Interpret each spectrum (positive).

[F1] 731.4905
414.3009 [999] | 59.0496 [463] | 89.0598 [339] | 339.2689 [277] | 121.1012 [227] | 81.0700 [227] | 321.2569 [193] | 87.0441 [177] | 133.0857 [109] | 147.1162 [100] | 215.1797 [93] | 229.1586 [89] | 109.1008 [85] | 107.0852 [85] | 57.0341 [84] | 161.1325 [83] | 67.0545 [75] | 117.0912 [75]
Ion C37H72NaO12+, likely [M+Na]+ of C37H72O12; structure open. Another ion of the same compound would help confirm this. (p = 0.82). It comes off at 8.9 min.
Peaks: m/z 339.2689 C24H35O+ | m/z 229.1586 C16H21O+ | m/z 215.1797 C16H23+ | m/z 161.1325 C12H17+ | m/z 147.1162 C11H15+ | m/z 121.1012 C9H13+ | m/z 117.0912 C6H13O2+ | m/z 109.1008 C8H13+ | m/z 107.0852 C8H11+ | m/z 89.0598 C4H9O2+ | m/z 87.0441 C4H7O2+ | m/z 81.0700 C6H9+ | m/z 67.0545 C5H7+ | m/z 59.0496 C3H7O+ | m/z 57.0341 C3H5O+

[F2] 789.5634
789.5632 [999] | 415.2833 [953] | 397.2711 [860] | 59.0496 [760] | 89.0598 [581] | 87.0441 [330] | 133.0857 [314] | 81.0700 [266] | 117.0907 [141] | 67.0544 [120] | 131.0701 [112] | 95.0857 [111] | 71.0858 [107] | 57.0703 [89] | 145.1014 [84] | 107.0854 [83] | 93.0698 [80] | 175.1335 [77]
Ion C48H78NaO7+, likely [M+Na]+ of C48H78O7; structure open. Another ion of the same compound would help confirm this. (p = 0.72). It comes off at 8.7 min.
Peaks: m/z 789.5632 C48H78NaO7+ precursor | m/z 397.2711 C24H38NaO3+ | m/z 175.1335 C9H19O3+ | m/z 145.1014 C11H13+ | m/z 131.0701 C6H11O3+ | m/z 117.0907 C6H13O2+ | m/z 107.0854 C8H11+ | m/z 95.0857 C7H11+ | m/z 93.0698 C7H9+ | m/z 87.0441 C4H7O2+ | m/z 81.0700 C6H9+ | m/z 71.0858 C5H11+ | m/z 67.0544 C5H7+ | m/z 59.0496 C3H7O+ | m/z 57.0703 C4H9+

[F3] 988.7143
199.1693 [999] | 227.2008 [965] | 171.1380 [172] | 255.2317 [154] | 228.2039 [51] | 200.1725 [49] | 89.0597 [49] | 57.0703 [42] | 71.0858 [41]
Ion C50H102NO17+, likely [M+NH4]+ of C50H98O17; structure open. (p = 0.75). It comes off at 8.8 min.
Structure candidates for C50H98O17 [M+NH4]+, most likely first: CCCCCCCCCCCC(=O)OCCOCCOCCOCCOCCOCCOCCOCCOCCOCCOCCOCCOCCOCCOC(=O)CCCCCCCCC (in silico) 16% | not listed 84%
Peaks: m/z 255.2317 C16H31O2+ | m/z 227.2008 C14H27O2+ | m/z 199.1693 C12H23O2+ | m/z 171.1380 C10H19O2+ | m/z 89.0597 C4H9O2+ | m/z 71.0858 C5H11+ | m/z 57.0703 C4H9+

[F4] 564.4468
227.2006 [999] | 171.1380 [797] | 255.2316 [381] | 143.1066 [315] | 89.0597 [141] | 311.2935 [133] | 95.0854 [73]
[M+NH4]+ of C30H58O8; a weak lead is CCCCCCCCCCCC(=O)OCCOCCOCCOCCOCCOC(=O)CCCCCCC or something close to it. (p = 0.51). It comes off at 8.8 min.
Structure candidates for C30H58O8 [M+NH4]+, most likely first: CCCCCCCCCCCC(=O)OCCOCCOCCOCCOCCOC(=O)CCCCCCC 40% | CCCCCCCCCCCC(=O)OCCOCCOCCOCCOCCOC(=O)C(CC)CCCC 13% | CCCCCCCCCCCCCC(=O)OCCOCCOCCOCCOCCOC(=O)CCCCC (in silico) 4% | not listed 43%
Peaks: m/z 311.2935 C20H39O2+ | m/z 255.2316 C16H31O2+ | m/z 227.2006 C14H27O2+ | m/z 171.1380 C10H19O2+ | m/z 143.1066 C8H15O2+ | m/z 95.0854 C7H11+

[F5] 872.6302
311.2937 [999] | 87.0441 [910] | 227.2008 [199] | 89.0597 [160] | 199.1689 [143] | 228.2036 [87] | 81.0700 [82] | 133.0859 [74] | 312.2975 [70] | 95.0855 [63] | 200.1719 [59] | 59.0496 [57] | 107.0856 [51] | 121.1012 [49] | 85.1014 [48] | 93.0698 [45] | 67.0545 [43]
[M+NH4]+ of C44H86O15; probably CCCCCCCCCCCCCCCCCC(=O)OCCOCCOCCOCCOCCOCCOCCOCCOCCOCCOCCOCCOC(C)=O or a near isomer. (p = 0.73). It comes off at 8.8 min.
Structure candidates for C44H86O15 [M+NH4]+, most likely first: CCCCCCCCCCCCCCCCCC(=O)OCCOCCOCCOCCOCCOCCOCCOCCOCCOCCOCCOCCOC(C)=O 73% | not listed 27%
Peaks: m/z 311.2937 C20H39O2+ | m/z 227.2008 C14H27O2+ | m/z 199.1689 C12H23O2+ | m/z 121.1012 C9H13+ | m/z 107.0856 C8H11+ | m/z 95.0855 C7H11+ | m/z 93.0698 C7H9+ | m/z 89.0597 C4H9O2+ | m/z 87.0441 C4H7O2+ | m/z 85.1014 C6H13+ | m/z 81.0700 C6H9+ | m/z 67.0545 C5H7+ | m/z 59.0496 C3H7O+

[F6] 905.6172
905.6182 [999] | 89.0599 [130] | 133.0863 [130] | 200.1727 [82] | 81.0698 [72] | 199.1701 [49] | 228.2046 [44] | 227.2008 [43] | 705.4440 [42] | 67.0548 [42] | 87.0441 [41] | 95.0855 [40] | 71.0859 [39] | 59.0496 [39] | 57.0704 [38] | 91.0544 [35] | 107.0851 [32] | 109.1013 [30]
Ion C46H90NaO15+, likely [M+Na]+ of C46H90O15; structure open. Another ion of the same compound would help confirm this. (p = 0.90). It comes off at 8.9 min.
Peaks: m/z 905.6182 C46H90NaO15+ precursor | m/z 227.2008 C14H27O2+ | m/z 199.1701 C12H23O2+ | m/z 109.1013 C8H13+ | m/z 107.0851 C8H11+ | m/z 95.0855 C7H11+ | m/z 91.0544 C7H7+ | m/z 89.0599 C4H9O2+ | m/z 87.0441 C4H7O2+ | m/z 81.0698 C6H9+ | m/z 71.0859 C5H11+ | m/z 67.0548 C5H7+ | m/z 59.0496 C3H7O+ | m/z 57.0704 C4H9+

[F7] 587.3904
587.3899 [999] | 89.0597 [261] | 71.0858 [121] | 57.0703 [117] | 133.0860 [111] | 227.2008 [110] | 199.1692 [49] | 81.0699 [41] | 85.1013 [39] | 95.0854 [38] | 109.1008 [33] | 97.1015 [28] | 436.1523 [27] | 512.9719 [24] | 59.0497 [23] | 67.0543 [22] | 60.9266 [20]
Low-mass fragments fit 109.1008 C8H13+, 97.1015 C7H13+, 95.0854 C7H11+, 89.0597 C4H9O2+, 85.1013 C6H13+, 81.0699 C6H9+, 71.0858 C5H11+, 67.0543 C5H7+, 59.0497 C3H7O+, 57.0703 C4H9+. Often a marker: 89.0597 (polyethylene glycol unit); isomers are possible. Formula candidates: C28H60O10P+ (score 0.37, explains 88%); C30H55N2O9+ (score 0.18, explains 88%); C33H56NaO7+ (score 0.14, explains 88%). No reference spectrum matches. It comes off at 8.7 min.

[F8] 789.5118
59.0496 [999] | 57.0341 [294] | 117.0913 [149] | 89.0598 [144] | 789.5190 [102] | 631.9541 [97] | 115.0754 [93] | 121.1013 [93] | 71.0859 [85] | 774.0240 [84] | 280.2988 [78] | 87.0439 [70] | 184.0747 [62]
[M+K]+ of C40H78O12; a weak lead is CCCCCCCCCCCC(=O)OCCOCCOCCOCCOCCOCCOCCOCCOCCOC(=O)CCCCCCCCC or something close to it. Another ion of the same compound would help confirm this. (p = 0.51). It comes off at 9.0 min.
Peaks: m/z 789.5190 C40H78KO12+ precursor | m/z 121.1013 C9H13+ | m/z 117.0913 C6H13O2+ | m/z 115.0754 C6H11O2+ | m/z 89.0598 C4H9O2+ | m/z 87.0439 C4H7O2+ | m/z 71.0859 C5H11+ | m/z 59.0496 C3H7O+ | m/z 57.0341 C3H5O+

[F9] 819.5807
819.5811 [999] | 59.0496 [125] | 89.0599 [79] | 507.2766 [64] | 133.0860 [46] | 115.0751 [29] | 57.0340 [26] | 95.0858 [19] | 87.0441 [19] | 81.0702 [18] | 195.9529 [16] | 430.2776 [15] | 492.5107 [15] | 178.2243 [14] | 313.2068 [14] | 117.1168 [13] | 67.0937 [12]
Ion formula probably C42H84NaO13+. Another ion of the same compound would help confirm this. (p = 0.69). It comes off at 9.1 min.
Peaks: m/z 819.5811 C42H84NaO13+ precursor | m/z 507.2766 C22H44NaO11+ | m/z 115.0751 C6H11O2+ | m/z 95.0858 C7H11+ | m/z 89.0599 C4H9O2+ | m/z 87.0441 C4H7O2+ | m/z 81.0702 C6H9+ | m/z 59.0496 C3H7O+ | m/z 57.0340 C3H5O+

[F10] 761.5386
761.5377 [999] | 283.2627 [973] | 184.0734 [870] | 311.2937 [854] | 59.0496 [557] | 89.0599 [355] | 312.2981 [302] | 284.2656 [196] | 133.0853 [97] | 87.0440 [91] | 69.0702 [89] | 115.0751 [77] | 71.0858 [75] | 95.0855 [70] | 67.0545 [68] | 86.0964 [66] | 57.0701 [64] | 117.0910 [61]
Low-mass fragments fit 95.0855 C7H11+, 89.0599 C4H9O2+, 87.0440 C4H7O2+, 86.0964 C5H12N+, 71.0858 C5H11+, 69.0702 C5H9+, 67.0545 C5H7+, 59.0496 C3H7O+, 57.0701 C4H9+. Often a marker: 89.0599 (polyethylene glycol unit); isomers are possible. Formula: undetermined. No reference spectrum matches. It comes off at 8.8 min.

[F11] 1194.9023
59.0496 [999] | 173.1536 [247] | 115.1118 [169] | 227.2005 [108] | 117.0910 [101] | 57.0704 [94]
Low-mass fragments fit 115.1118 C7H15O+, 59.0496 C3H7O+, 57.0704 C4H9+. Formula: undetermined. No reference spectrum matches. It comes off at 9.1 min.

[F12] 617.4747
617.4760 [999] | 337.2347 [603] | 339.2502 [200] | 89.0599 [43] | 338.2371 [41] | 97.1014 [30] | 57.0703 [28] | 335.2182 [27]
Ion formula probably C36H66NaO6+. (p = 0.68). It comes off at 8.8 min.
Peaks: m/z 617.4760 C36H66NaO6+ precursor | m/z 339.2502 C18H36NaO4+ | m/z 337.2347 C18H34NaO4+ | m/z 335.2182 C18H32NaO4+ | m/z 97.1014 C7H13+ | m/z 57.0703 C4H9+

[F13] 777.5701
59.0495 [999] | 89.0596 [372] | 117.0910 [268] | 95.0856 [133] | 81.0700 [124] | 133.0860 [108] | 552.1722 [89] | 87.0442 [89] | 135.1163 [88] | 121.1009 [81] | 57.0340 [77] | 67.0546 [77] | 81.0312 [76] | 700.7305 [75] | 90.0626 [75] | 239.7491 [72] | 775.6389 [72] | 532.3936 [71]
[M+Na]+ of C40H82O12; a weak lead is CCCCCCCCCCCCCCCCCCOCCOCCOCCOCCOCCOCCOCCOCCOCCOCCOCCO or something close to it. Another ion of the same compound would help confirm this. (p = 0.51). It comes off at 8.9 min.
Peaks: m/z 135.1163 C10H15+ | m/z 121.1009 C9H13+ | m/z 117.0910 C6H13O2+ | m/z 95.0856 C7H11+ | m/z 89.0596 C4H9O2+ | m/z 87.0442 C4H7O2+ | m/z 81.0700 C6H9+ | m/z 81.0312 C3H6NaO+ | m/z 67.0546 C5H7+ | m/z 59.0495 C3H7O+ | m/z 57.0340 C3H5O+

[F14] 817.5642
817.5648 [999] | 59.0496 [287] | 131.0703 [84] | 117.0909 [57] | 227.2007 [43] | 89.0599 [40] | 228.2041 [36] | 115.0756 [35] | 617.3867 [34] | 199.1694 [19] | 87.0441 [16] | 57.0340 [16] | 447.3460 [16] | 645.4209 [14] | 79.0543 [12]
[M+Na]+ of C42H82O13; a weak lead is CCCCCCCCCCCC(=O)OCCOCCOCCOCCOCCOCCOCCOCCOCCOCCOC(=O)CCCCCCCCC or something close to it. (p = 0.63). It comes off at 8.9 min.
Structure candidates for C42H82O13 [M+Na]+, most likely first: CCCCCCCCCCCC(=O)OCCOCCOCCOCCOCCOCCOCCOCCOCCOCCOC(=O)CCCCCCCCC 63% | not listed 37%
Peaks: m/z 817.5648 C42H82NaO13+ precursor | m/z 645.4209 C32H62NaO11+ | m/z 617.3867 C30H58NaO11+ | m/z 227.2007 C14H27O2+ | m/z 199.1694 C12H23O2+ | m/z 131.0703 C6H11O3+ | m/z 117.0909 C6H13O2+ | m/z 115.0756 C6H11O2+ | m/z 89.0599 C4H9O2+ | m/z 87.0441 C4H7O2+ | m/z 79.0543 C6H7+ | m/z 59.0496 C3H7O+ | m/z 57.0340 C3H5O+

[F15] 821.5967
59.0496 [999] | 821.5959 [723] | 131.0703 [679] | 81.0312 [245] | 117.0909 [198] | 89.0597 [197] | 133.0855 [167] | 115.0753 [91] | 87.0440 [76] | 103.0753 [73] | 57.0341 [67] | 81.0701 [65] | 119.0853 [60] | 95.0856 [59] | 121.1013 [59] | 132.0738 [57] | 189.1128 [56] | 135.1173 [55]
Ion C42H86NaO13+, likely [M+Na]+ of C42H86O13; structure open. Another ion of the same compound would help confirm this. (p = 0.70). It comes off at 8.9 min.
Peaks: m/z 821.5959 C42H86NaO13+ precursor | m/z 189.1128 C9H17O4+ | m/z 135.1173 C10H15+ | m/z 131.0703 C6H11O3+ | m/z 121.1013 C9H13+ | m/z 119.0853 C9H11+ | m/z 117.0909 C6H13O2+ | m/z 115.0753 C6H11O2+ | m/z 103.0753 C5H11O2+ | m/z 95.0856 C7H11+ | m/z 89.0597 C4H9O2+ | m/z 87.0440 C4H7O2+ | m/z 81.0701 C6H9+ | m/z 81.0312 C3H6NaO+ | m/z 59.0496 C3H7O+ | m/z 57.0341 C3H5O+

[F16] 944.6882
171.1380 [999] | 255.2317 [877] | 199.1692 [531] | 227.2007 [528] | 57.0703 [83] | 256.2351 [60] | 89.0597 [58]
Ion C48H98NO16+, likely [M+NH4]+ of C48H94O16; structure open. (p = 0.88). It comes off at 8.8 min.
Structure candidates for C48H94O16 [M+NH4]+, most likely first: CCCCCCCCCCCCCC(=O)OCCOCCOCCOCCOCCOCCOCCOCCOCCOCCOCCOCCOCCOC(=O)CCCCCCC (in silico) 11% | CCCCCCCCCCCC(=O)OCCOCCOCCOCCOCCOCCOCCOCCOCCOCCOCCOCCOCCOC(=O)CCCCCCCCC (in silico) 10% | not listed 79%
Peaks: m/z 255.2317 C16H31O2+ | m/z 227.2007 C14H27O2+ | m/z 199.1692 C12H23O2+ | m/z 171.1380 C10H19O2+ | m/z 89.0597 C4H9O2+ | m/z 57.0703 C4H9+

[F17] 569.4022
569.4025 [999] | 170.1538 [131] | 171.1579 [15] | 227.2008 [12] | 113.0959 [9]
Ion formula C30H58NaO8+; adduct and structure open. Another ion of the same compound would help confirm this. It comes off at 8.8 min.

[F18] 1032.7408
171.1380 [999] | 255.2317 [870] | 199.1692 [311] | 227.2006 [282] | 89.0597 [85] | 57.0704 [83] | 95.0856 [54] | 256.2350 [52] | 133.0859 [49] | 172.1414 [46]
Low-mass fragments fit 95.0856 C7H11+, 89.0597 C4H9O2+, 57.0704 C4H9+. Formula: undetermined. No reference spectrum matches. It comes off at 8.8 min.

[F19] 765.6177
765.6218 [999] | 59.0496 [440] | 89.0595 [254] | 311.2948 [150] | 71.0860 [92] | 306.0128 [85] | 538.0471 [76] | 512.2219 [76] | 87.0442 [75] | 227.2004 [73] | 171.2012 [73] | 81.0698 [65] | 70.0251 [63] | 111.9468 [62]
Low-mass fragments fit 89.0595 C4H9O2+, 87.0442 C4H7O2+, 81.0698 C6H9+, 71.0860 C5H11+, 59.0496 C3H7O+. Often a marker: 89.0595 (polyethylene glycol unit); isomers are possible. Formula: undetermined. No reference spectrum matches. It comes off at 9.0 min.

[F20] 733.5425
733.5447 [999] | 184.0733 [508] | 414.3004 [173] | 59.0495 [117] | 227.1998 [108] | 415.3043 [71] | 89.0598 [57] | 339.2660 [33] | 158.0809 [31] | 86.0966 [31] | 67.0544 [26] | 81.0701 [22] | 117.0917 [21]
Low-mass fragments fit 89.0598 C4H9O2+, 86.0966 C5H12N+, 67.0544 C5H7+, 59.0495 C3H7O+. Formula: undetermined. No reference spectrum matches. It comes off at 8.9 min.

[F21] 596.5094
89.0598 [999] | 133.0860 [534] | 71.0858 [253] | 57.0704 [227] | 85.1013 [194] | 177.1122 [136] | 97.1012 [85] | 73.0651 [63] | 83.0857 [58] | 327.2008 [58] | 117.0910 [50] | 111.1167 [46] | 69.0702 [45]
[M+NH4]+ of C32H66O8; a weak lead is CCCCCCCCCCCCCCCCCCOCCOCCOCCOCCOCCOCCOCCO or something close to it. (p = 0.51). It comes off at 9.0 min.
Structure candidates for C32H66O8 [M+NH4]+, most likely first: CCCCCCCCCCCCCCCCCCOCCOCCOCCOCCOCCOCCOCCO 51% | not listed 49%
Peaks: m/z 327.2008 C14H31O8+ | m/z 117.0910 C6H13O2+ | m/z 111.1167 C8H15+ | m/z 97.1012 C7H13+ | m/z 85.1013 C6H13+ | m/z 83.0857 C6H11+ | m/z 73.0651 C4H9O+ | m/z 71.0858 C5H11+ | m/z 69.0702 C5H9+ | m/z 57.0704 C4H9+

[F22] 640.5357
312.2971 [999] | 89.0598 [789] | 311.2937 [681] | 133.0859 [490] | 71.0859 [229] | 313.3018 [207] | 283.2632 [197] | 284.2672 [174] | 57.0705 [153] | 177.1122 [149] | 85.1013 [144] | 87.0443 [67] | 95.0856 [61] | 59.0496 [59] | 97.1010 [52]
Ion formula C34H74NO9+; adduct and structure open. Likely class: Organooxygen compounds. (p = 0.99). It comes off at 9.0 min.
Peaks: m/z 311.2937 C20H39O2+ | m/z 283.2632 C18H35O2+ | m/z 97.1010 C7H13+ | m/z 95.0856 C7H11+ | m/z 87.0443 C4H7O2+ | m/z 85.1013 C6H13+ | m/z 71.0859 C5H11+ | m/z 59.0496 C3H7O+ | m/z 57.0705 C4H9+

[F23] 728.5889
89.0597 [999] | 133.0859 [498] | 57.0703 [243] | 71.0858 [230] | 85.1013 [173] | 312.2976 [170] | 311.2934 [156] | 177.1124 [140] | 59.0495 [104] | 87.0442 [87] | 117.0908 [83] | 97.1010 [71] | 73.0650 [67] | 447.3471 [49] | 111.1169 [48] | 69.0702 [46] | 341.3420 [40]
[M+NH4]+ of C38H78O11; a weak lead is CCCCCCCCCCCCCCCCCCOCCOCCOCCOCCOCCOCCOCCOCCOCCOCCO or something close to it. Likely class: Organooxygen compounds. (p = 0.68). It comes off at 8.9 min.
Structure candidates for C38H78O11 [M+NH4]+, most likely first: CCCCCCCCCCCCCCCCCCOCCOCCOCCOCCOCCOCCOCCOCCOCCOCCO 68% | not listed 32%
Peaks: m/z 341.3420 C22H45O2+ | m/z 311.2934 C20H39O2+ | m/z 117.0908 C6H13O2+ | m/z 111.1169 C8H15+ | m/z 97.1010 C7H13+ | m/z 87.0442 C4H7O2+ | m/z 85.1013 C6H13+ | m/z 73.0650 C4H9O+ | m/z 71.0858 C5H11+ | m/z 69.0702 C5H9+ | m/z 59.0495 C3H7O+ | m/z 57.0703 C4H9+

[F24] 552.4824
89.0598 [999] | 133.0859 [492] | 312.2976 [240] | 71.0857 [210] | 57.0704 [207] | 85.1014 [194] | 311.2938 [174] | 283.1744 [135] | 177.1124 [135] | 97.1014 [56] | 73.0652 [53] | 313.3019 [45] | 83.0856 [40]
[M+NH4]+ of C30H62O7; a weak lead is CCCCCCCCCCCCCCCCCCOCCOCCOCCOCCOCCOCCO or something close to it. (p = 0.65). It comes off at 9.0 min.
Structure candidates for C30H62O7 [M+NH4]+, most likely first: CCCCCCCCCCCCCCCCCCOCCOCCOCCOCCOCCOCCO 65% | not listed 35%
Peaks: m/z 283.1744 C12H27O7+ | m/z 97.1014 C7H13+ | m/z 85.1014 C6H13+ | m/z 83.0856 C6H11+ | m/z 73.0652 C4H9O+ | m/z 71.0857 C5H11+ | m/z 57.0704 C4H9+

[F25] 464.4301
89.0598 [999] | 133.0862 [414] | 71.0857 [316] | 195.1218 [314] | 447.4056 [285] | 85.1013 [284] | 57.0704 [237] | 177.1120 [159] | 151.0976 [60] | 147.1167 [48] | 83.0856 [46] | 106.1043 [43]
[M+NH4]+ of C26H54O5; a weak lead is 2-[2-[2-(2-octadecoxyethoxy)ethoxy]ethoxy]ethanol, CCCCCCCCCCCCCCCCCCOCCOCCOCCOCCO or something close to it. Likely class: Organooxygen compounds. (p = 0.67). It comes off at 9.1 min.
Structure candidates for C26H54O5 [M+NH4]+, most likely first: 2-[2-[2-(2-octadecoxyethoxy)ethoxy]ethoxy]ethanol, CCCCCCCCCCCCCCCCCCOCCOCCOCCOCCO 67% | not listed 33%
Peaks: m/z 447.4056 C26H55O5+ | m/z 195.1218 C8H19O5+ | m/z 147.1167 C11H15+ | m/z 85.1013 C6H13+ | m/z 83.0856 C6H11+ | m/z 71.0857 C5H11+ | m/z 57.0704 C4H9+

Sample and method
Sample origin: Homo sapiens
MS platform: Q Exactive
Study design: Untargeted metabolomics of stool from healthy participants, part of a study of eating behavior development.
Clinical group: healthy
Method: C18 RP-UHPLC, Q Exactive, positive mode
Material: stool
Extract: ethanol-water (9:1)
Title: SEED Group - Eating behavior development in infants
